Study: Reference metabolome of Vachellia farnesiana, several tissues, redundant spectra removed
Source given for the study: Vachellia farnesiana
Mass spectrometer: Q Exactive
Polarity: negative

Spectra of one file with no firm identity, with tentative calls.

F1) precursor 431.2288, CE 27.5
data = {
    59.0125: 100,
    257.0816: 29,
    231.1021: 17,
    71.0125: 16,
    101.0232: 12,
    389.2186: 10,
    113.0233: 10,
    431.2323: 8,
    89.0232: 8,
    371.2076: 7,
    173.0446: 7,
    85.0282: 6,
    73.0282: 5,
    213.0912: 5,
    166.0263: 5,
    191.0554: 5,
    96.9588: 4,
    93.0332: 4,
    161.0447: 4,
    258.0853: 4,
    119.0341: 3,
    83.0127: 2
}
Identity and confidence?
Tentative composition C21H35O9-. This spectrum alone may not be enough to confirm it.

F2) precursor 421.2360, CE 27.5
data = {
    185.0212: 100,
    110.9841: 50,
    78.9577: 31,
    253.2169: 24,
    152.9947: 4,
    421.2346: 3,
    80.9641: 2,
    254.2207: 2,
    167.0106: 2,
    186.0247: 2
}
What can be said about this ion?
Tentative composition C20H38O7P-. This spectrum alone may not be enough to confirm it.

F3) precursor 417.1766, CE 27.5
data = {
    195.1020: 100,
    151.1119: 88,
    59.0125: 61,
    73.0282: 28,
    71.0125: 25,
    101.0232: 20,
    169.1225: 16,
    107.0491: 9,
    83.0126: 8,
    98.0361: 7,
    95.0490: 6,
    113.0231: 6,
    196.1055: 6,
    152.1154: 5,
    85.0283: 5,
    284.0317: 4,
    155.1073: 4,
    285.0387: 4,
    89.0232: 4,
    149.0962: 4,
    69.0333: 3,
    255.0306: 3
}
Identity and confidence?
Likely formula C19H30O10 ([M-H]-, ion C19H29O10-).

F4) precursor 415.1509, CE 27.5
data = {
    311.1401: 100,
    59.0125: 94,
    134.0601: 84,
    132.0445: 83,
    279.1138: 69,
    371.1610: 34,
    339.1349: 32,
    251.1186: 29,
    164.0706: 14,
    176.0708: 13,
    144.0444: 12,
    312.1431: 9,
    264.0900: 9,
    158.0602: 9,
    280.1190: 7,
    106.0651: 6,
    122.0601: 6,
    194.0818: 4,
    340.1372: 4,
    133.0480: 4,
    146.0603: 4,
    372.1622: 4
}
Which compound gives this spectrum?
Tentative composition C21H23N2O7-.

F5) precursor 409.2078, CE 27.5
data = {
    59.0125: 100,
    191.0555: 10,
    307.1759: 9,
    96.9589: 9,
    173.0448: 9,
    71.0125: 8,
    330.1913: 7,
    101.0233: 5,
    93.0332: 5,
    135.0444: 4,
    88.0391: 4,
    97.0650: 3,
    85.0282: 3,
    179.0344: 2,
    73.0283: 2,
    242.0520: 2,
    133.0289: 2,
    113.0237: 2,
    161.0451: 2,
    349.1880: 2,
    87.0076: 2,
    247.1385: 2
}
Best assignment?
Tentative composition C18H33O10-. This spectrum alone may not be enough to confirm it.

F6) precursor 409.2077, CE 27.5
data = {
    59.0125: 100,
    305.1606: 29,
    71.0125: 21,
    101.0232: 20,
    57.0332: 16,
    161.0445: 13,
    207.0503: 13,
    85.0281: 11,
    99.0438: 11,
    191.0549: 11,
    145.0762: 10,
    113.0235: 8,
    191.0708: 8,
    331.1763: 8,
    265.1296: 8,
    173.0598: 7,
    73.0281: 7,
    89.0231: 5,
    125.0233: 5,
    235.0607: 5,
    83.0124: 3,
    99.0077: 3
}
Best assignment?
Tentative composition C18H33O10-. This spectrum alone may not be enough to confirm it.

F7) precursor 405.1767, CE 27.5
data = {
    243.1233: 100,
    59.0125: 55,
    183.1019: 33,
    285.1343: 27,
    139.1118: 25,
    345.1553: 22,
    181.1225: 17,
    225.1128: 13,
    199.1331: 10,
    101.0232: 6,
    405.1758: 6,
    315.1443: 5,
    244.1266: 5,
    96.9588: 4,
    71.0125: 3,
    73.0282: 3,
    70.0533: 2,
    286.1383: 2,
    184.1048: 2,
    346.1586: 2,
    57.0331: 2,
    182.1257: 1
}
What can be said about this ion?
Mass differences fit C2H4O2 to 345.1553, C6H10O5 to 243.1233, C6H12O6 to 225.1128.

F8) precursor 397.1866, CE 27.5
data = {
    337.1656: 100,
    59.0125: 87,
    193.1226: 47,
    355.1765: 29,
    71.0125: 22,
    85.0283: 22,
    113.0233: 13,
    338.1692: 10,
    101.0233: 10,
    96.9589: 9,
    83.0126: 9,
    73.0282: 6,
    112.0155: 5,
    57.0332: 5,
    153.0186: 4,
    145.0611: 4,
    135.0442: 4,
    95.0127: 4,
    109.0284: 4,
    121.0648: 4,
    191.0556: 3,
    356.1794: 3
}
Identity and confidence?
Ion formula C20H29O8-; adduct and structure open.
